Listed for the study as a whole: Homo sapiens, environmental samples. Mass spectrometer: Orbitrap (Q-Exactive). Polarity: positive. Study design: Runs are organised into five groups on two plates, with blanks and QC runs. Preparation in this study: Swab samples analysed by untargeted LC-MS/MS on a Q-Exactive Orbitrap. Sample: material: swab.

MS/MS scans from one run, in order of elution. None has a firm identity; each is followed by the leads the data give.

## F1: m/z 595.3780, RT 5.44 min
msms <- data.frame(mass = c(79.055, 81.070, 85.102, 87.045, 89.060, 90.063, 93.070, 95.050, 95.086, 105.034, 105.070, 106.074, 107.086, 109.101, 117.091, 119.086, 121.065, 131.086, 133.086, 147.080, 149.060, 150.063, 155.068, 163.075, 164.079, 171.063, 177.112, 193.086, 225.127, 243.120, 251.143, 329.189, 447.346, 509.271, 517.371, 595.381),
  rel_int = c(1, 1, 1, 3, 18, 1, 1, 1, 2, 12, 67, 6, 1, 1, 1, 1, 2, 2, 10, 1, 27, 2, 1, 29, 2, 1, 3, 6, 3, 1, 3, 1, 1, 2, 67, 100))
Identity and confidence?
Best ion formula, uncertain: C31H56NaO9+. A better scan would help confirm this. (p = 0.59).
Peaks:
87.045 C4H7O2+
105.034 C7H5O+
105.070 C8H9+
149.060 C9H9O2+
163.075 C10H11O2+
193.086 C11H13O3+
225.127 C16H17O+
251.143 C18H19O+
595.381 precursor
Possible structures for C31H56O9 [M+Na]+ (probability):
0.11 CCCCCCC(C)(C)c1ccc(OCCOCCOCCOCCOCCOCCOCCOCCO)cc1
0.89 other

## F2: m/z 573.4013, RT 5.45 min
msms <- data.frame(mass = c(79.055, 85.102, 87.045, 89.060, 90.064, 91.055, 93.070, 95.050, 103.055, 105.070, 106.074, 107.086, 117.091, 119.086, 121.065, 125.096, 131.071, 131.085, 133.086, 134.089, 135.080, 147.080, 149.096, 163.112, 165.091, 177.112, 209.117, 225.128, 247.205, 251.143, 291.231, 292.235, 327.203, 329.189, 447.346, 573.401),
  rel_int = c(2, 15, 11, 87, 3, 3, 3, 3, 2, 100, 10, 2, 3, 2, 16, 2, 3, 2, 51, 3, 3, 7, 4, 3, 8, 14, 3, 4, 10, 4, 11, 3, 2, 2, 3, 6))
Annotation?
Best ion formula, uncertain: C31H57O9+. Another ion of the same compound would help confirm this. (p = 0.63).
Peaks:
85.102 C6H13+
87.045 C4H7O2+
105.070 C8H9+
121.065 C8H9O+
147.080 C10H11O+
149.096 C10H13O+
165.091 C10H13O2+
225.128 C16H17O+
247.205 C17H27O+
251.143 C18H19O+
291.231 C19H31O2+
573.401 precursor

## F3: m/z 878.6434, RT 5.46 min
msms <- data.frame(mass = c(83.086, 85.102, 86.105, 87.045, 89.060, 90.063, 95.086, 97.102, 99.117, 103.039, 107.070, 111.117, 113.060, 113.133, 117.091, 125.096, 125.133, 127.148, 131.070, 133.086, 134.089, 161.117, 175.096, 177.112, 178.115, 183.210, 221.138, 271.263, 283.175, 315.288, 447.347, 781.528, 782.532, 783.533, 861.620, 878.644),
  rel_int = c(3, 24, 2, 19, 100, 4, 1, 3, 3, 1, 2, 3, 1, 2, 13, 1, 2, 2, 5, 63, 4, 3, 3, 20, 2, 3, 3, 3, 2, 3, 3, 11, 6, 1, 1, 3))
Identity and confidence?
Ion C43H92NO16+, likely [M+NH4]+ of C43H88O16; structure open. (p = 0.71).
Peaks:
85.102 C6H13+
87.045 C4H7O2+
89.060 C4H9O2+
117.091 C6H13O2+
131.070 C6H11O3+
133.086 C6H13O3+
177.112 C8H17O4+
878.644 precursor
Possible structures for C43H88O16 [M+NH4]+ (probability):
0.36 CCCCCCCCCCCCCOCCOCCOCCOCCOCCOCCOCCOCCOCCOCCOCCOCCOCCOCCOCCO
0.07 CC(C)CCCCCCCCCCOCCOCCOCCOCCOCCOCCOCCOCCOCCOCCOCCOCCOCCOCCOCCO
0.57 other

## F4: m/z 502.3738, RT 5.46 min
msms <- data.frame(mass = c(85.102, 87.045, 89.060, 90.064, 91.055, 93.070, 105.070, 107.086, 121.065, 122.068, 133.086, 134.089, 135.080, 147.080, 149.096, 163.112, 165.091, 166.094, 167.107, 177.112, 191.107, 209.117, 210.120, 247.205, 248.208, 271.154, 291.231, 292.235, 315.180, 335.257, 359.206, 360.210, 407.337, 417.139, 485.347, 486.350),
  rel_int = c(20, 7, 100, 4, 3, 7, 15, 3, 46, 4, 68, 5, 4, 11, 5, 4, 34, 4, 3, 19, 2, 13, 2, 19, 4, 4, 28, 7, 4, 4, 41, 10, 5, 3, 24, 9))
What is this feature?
Tentatively CCCCCCCCCc1ccc(OCCOCCOCCOCCOCCOCCO)cc1 or a related isomer (C27H48O7, [M+NH4]+). Class: Benzene and substituted derivatives. (p = 0.51).
Peaks:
85.102 C6H13+
87.045 C4H7O2+
93.070 C7H9+
105.070 C8H9+
121.065 C8H9O+
147.080 C10H11O+
149.096 C10H13O+
165.091 C10H13O2+
209.117 C12H17O3+
247.205 C17H27O+
271.154 C14H23O5+
359.206 C18H31O7+
407.337 C22H47O6+
485.347 C27H49O7+
Possible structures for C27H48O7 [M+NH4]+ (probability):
0.21 CCCCCCC(C)(C)c1ccc(OCCOCCOCCOCCOCCOCCO)cc1
0.14 CCCCCCCCCc1ccc(OCCOCCOCCOCCOCCOCCO)cc1
0.65 other

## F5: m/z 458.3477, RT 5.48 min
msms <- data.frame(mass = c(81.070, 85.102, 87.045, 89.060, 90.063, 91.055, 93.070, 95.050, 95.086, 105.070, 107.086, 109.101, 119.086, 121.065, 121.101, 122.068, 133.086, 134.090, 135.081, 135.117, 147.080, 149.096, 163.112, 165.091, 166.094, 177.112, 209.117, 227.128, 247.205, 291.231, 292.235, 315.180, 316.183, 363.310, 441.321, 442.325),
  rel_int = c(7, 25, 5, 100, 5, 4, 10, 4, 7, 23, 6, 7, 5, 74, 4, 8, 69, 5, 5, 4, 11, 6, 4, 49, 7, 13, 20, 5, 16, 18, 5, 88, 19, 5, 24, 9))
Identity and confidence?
Tentatively CCCCCCCCCc1ccc(OCCOCCOCCOCCOCCO)cc1 or a related isomer (C25H44O6, [M+NH4]+). Class: Benzene and substituted derivatives. (p = 0.51).
Peaks:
81.070 C6H9+
85.102 C6H13+
87.045 C4H7O2+
91.055 C7H7+
93.070 C7H9+
95.050 C6H7O+
95.086 C7H11+
105.070 C8H9+
107.086 C8H11+
109.101 C8H13+
119.086 C9H11+
121.065 C8H9O+
121.101 C9H13+
135.117 C10H15+
147.080 C10H11O+
149.096 C10H13O+
163.112 C11H15O+
165.091 C10H13O2+
209.117 C12H17O3+
227.128 C12H19O4+
247.205 C17H27O+
315.180 C16H27O6+
363.310 C20H43O5+
441.321 C25H45O6+
Possible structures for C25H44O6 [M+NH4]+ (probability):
0.28 CCCCCCC(C)(C)c1ccc(OCCOCCOCCOCCOCCO)cc1
0.14 CCCCCCCCCc1ccc(OCCOCCOCCOCCOCCO)cc1
0.58 other

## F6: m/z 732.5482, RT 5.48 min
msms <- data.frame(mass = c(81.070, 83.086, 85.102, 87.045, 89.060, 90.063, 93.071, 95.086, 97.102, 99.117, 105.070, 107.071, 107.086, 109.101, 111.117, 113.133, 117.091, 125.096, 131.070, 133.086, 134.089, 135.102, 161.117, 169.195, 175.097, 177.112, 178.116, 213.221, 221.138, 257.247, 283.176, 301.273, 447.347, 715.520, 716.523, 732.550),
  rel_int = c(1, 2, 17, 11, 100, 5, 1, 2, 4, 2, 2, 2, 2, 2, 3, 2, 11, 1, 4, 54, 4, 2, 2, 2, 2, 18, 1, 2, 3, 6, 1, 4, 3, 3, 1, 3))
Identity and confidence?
Tentatively CCCCCCCCCCCCOCCOCCOCCOCCOCCOCCOCCOCCOCCOCCOCCOCCO or a related isomer (C36H74O13, [M+NH4]+). Class: Organooxygen compounds. (p = 0.55).
Peaks:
85.102 C6H13+
87.045 C4H7O2+
89.060 C4H9O2+
97.102 C7H13+
117.091 C6H13O2+
133.086 C6H13O3+
177.112 C8H17O4+
257.247 C16H33O2+
732.550 precursor
Possible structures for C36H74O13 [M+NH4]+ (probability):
0.55 CCCCCCCCCCCCOCCOCCOCCOCCOCCOCCOCCOCCOCCOCCOCCOCCO
0.45 other

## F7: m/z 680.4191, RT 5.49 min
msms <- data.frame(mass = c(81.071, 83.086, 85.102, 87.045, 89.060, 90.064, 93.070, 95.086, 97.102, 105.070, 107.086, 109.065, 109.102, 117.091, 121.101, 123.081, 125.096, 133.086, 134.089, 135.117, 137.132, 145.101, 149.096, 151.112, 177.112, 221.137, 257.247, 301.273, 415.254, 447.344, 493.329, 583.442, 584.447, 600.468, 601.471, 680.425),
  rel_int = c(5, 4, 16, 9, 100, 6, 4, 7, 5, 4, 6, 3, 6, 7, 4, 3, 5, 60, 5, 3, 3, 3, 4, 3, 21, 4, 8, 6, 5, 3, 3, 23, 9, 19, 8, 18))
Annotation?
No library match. No formula scored well. By mass alone: 133.086 C6H13O3+, 117.091 C6H13O2+, 109.102 C8H13+, 107.086 C8H11+, 97.102 C7H13+, 95.086 C7H11+, 89.060 C4H9O2+, 87.045 C4H7O2+, 85.102 C6H13+, 81.071 C6H9+.

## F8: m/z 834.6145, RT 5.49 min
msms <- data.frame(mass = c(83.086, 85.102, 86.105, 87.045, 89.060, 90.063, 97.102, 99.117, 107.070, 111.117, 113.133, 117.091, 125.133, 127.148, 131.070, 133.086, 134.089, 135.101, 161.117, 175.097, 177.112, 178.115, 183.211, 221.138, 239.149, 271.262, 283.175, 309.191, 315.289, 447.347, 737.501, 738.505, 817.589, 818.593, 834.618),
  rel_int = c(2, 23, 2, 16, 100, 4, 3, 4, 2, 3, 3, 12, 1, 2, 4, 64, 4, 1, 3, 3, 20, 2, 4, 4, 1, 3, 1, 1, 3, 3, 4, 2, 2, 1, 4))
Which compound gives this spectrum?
Tentatively CCCCCCCCCCCCCOCCOCCOCCOCCOCCOCCOCCOCCOCCOCCOCCOCCOCCOCCO or a related isomer (C41H84O15, [M+NH4]+). Class: Organooxygen compounds. (p = 0.51).
Peaks:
85.102 C6H13+
87.045 C4H7O2+
89.060 C4H9O2+
117.091 C6H13O2+
131.070 C6H11O3+
133.086 C6H13O3+
177.112 C8H17O4+
834.618 precursor
Possible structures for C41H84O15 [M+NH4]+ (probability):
0.37 CCCCCCCCCCCCCOCCOCCOCCOCCOCCOCCOCCOCCOCCOCCOCCOCCOCCOCCO
0.05 CC(C)CCCCCCCCCCOCCOCCOCCOCCOCCOCCOCCOCCOCCOCCOCCOCCOCCOCCO
0.58 other

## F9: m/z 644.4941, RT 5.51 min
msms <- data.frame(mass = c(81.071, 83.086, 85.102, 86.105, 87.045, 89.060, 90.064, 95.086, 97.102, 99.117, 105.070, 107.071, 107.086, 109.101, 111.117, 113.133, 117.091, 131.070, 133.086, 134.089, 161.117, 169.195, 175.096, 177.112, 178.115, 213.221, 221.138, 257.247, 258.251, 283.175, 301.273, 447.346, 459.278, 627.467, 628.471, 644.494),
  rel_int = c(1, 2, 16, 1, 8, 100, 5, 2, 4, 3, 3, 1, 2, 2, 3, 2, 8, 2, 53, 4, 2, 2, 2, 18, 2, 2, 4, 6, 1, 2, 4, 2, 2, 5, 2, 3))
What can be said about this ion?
Tentatively CCCCCCCCCCCCOCCOCCOCCOCCOCCOCCOCCOCCOCCOCCO or a related isomer (C32H66O11, [M+NH4]+). Class: Organooxygen compounds. (p = 0.66).
Peaks:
85.102 C6H13+
87.045 C4H7O2+
89.060 C4H9O2+
97.102 C7H13+
117.091 C6H13O2+
133.086 C6H13O3+
177.112 C8H17O4+
257.247 C16H33O2+
627.467 C32H67O11+
644.494 precursor
Possible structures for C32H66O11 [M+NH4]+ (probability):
0.66 CCCCCCCCCCCCOCCOCCOCCOCCOCCOCCOCCOCCOCCOCCO
0.03 CC(C)CC(C)CC(CC(C)C)OCCOCCOCCOCCOCCOCCOCCOCCOCCOCCO
0.31 other

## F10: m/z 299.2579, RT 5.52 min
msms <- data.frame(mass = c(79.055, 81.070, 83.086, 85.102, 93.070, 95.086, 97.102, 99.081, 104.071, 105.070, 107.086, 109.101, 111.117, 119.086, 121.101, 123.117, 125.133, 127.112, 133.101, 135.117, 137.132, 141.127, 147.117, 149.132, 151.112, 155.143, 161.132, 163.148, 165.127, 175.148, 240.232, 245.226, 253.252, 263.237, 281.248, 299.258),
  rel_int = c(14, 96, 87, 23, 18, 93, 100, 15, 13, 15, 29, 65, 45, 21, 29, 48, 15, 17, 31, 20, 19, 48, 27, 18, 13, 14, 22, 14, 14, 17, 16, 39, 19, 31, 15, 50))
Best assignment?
Ion C18H35O3+, likely [M+H]+ of C18H34O3; structure open. (p = 0.81).
Peaks:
79.055 C6H7+
81.070 C6H9+
83.086 C6H11+
85.102 C6H13+
93.070 C7H9+
95.086 C7H11+
97.102 C7H13+
99.081 C6H11O+
105.070 C8H9+
107.086 C8H11+
109.101 C8H13+
111.117 C8H15+
119.086 C9H11+
121.101 C9H13+
123.117 C9H15+
125.133 C9H17+
127.112 C8H15O+
133.101 C10H13+
135.117 C10H15+
137.132 C10H17+
141.127 C9H17O+
147.117 C11H15+
149.132 C11H17+
151.112 C10H15O+
155.143 C10H19O+
161.132 C12H17+
163.148 C12H19+
245.226 C18H29+
253.252 C17H33O+
263.237 C18H31O+
281.248 C18H33O2+
299.258 precursor
Possible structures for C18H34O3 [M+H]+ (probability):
0.31 FA 18:1+1O, CCCCCCCCC1OC1CCCCCCCC(=O)O
0.05 10-Oxooctadecanoic acid, CCCCCCCCC(=O)CCCCCCCCC(=O)O
0.04 12-Oxooctadecanoic acid, CCCCCCC(=O)CCCCCCCCCCC(=O)O
0.60 other

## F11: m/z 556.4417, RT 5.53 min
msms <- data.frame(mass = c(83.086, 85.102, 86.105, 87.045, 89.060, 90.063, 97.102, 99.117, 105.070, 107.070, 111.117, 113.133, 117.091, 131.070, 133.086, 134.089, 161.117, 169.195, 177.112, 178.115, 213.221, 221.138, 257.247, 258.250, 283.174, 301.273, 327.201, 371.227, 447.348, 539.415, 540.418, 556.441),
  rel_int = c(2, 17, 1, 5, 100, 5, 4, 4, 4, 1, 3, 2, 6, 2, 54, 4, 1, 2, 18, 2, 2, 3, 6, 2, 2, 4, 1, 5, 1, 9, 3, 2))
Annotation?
Tentatively Octaethylene glycol monododecyl ether, CCCCCCCCCCCCOCCOCCOCCOCCOCCOCCOCCOCCO or a related isomer (C28H58O9, [M+NH4]+). Class: Organooxygen compounds. (p = 0.58).
Peaks:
85.102 C6H13+
87.045 C4H7O2+
89.060 C4H9O2+
117.091 C6H13O2+
133.086 C6H13O3+
177.112 C8H17O4+
257.247 C16H33O2+
301.273 C18H37O3+
371.227 C16H35O9+
539.415 C28H59O9+
556.441 precursor
Possible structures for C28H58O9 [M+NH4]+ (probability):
0.58 Octaethylene glycol monododecyl ether, CCCCCCCCCCCCOCCOCCOCCOCCOCCOCCOCCOCCO
0.42 other

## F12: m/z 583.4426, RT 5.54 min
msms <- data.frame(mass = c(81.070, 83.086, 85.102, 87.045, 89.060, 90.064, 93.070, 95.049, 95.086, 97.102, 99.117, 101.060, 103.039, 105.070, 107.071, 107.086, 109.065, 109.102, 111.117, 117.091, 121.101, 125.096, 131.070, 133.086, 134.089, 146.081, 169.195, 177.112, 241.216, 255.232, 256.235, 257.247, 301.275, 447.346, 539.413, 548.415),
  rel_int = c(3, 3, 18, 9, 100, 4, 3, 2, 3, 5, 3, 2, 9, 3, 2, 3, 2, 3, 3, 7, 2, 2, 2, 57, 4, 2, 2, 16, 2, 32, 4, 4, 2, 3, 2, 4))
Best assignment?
[M+H]+ of C30H62O10; probably Polidocanol, CCCCCCCCCCCCOCCOCCOCCOCCOCCOCCOCCOCCOCCO or a near isomer. Class: Organooxygen compounds. (p = 0.80).
Peaks:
85.102 C6H13+
87.045 C4H7O2+
89.060 C4H9O2+
97.102 C7H13+
103.039 C4H7O3+
117.091 C6H13O2+
133.086 C6H13O3+
177.112 C8H17O4+
255.232 C16H31O2+
Possible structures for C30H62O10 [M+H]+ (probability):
0.80 Polidocanol, CCCCCCCCCCCCOCCOCCOCCOCCOCCOCCOCCOCCOCCO
0.20 other

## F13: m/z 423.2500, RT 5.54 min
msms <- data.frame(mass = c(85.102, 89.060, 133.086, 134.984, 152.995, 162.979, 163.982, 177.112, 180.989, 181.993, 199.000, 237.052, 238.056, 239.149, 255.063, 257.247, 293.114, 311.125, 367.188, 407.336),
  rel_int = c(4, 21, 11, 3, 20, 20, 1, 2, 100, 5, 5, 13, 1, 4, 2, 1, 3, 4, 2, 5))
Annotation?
[M+H]+ of C20H39O7P; best candidate, uncertain: dibutyl 2-dibutoxyphosphorylbutanedioate, CCCCOC(=O)CC(C(=O)OCCCC)P(=O)(OCCCC)OCCCC. (p = 0.54).
Peaks:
89.060 C4H9O2+
133.086 C6H13O3+
152.995 C3H6O5P+
162.979 C4H4O5P+
180.989 C4H6O6P+
199.000 C4H8O7P+
237.052 C8H14O6P+
Possible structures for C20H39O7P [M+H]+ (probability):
0.54 dibutyl 2-dibutoxyphosphorylbutanedioate, CCCCOC(=O)CC(C(=O)OCCCC)P(=O)(OCCCC)OCCCC
0.46 other

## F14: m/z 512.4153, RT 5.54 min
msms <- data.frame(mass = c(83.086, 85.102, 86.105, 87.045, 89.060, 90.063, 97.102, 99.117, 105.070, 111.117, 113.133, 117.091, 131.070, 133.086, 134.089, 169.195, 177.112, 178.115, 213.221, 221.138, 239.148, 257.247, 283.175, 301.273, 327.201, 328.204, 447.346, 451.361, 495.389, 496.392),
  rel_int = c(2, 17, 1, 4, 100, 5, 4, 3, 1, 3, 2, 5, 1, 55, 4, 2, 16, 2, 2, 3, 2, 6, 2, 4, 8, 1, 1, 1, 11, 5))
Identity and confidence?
[M+NH4]+ of C26H54O8; probably Dodecylheptaglycol, CCCCCCCCCCCCOCCOCCOCCOCCOCCOCCOCCO or a near isomer. Class: Organooxygen compounds. (p = 0.70).
Peaks:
85.102 C6H13+
87.045 C4H7O2+
89.060 C4H9O2+
117.091 C6H13O2+
133.086 C6H13O3+
177.112 C8H17O4+
257.247 C16H33O2+
327.201 C14H31O8+
495.389 C26H55O8+
Possible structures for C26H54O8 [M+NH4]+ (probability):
0.70 Dodecylheptaglycol, CCCCCCCCCCCCOCCOCCOCCOCCOCCOCCOCCO
0.30 other

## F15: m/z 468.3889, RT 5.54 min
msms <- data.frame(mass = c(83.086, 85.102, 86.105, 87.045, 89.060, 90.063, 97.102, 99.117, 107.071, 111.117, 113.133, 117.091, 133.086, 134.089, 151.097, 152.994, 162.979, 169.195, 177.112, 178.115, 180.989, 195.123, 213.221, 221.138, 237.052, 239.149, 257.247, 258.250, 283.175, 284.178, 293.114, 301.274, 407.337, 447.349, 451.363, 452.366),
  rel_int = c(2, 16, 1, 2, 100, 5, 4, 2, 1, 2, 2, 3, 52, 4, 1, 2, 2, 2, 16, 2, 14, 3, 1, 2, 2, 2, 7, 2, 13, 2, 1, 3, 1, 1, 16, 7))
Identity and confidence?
Ion C24H54NO7+, likely [M+NH4]+ of C24H50O7; structure open. Class: Organooxygen compounds. (p = 0.81).
Peaks:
85.102 C6H13+
257.247 C16H33O2+
283.175 C12H27O7+
451.363 C24H51O7+
Possible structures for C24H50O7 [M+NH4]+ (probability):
0.38 Hexaethylene glycol monododecyl ether, CCCCCCCCCCCCOCCOCCOCCOCCOCCOCCO
0.05 CCCCCCCCCCC(C)OCCOCCOCCOCCOCCOCCO (in silico)
0.57 other

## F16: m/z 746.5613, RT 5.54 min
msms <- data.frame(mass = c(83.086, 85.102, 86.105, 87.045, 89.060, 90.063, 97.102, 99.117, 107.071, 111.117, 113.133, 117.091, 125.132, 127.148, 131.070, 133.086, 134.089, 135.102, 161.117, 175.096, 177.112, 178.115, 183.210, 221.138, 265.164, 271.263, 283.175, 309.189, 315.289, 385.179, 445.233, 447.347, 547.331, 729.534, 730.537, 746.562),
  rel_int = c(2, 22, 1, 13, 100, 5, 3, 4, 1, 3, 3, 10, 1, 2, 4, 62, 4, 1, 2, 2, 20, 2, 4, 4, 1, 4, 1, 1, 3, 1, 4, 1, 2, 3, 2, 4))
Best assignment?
Tentatively CCCCCCCCCCCCCOCCOCCOCCOCCOCCOCCOCCOCCOCCOCCOCCOCCO or a related isomer (C37H76O13, [M+NH4]+). (p = 0.51).
Peaks:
85.102 C6H13+
87.045 C4H7O2+
89.060 C4H9O2+
99.117 C7H15+
117.091 C6H13O2+
131.070 C6H11O3+
133.086 C6H13O3+
177.112 C8H17O4+
183.210 C13H27+
221.138 C10H21O5+
746.562 precursor
Possible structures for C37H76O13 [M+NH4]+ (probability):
0.37 CCCCCCCCCCCCCOCCOCCOCCOCCOCCOCCOCCOCCOCCOCCOCCOCCO
0.04 CC(C)CCCCCCCCCCOCCOCCOCCOCCOCCOCCOCCOCCOCCOCCOCCOCCO
0.59 other
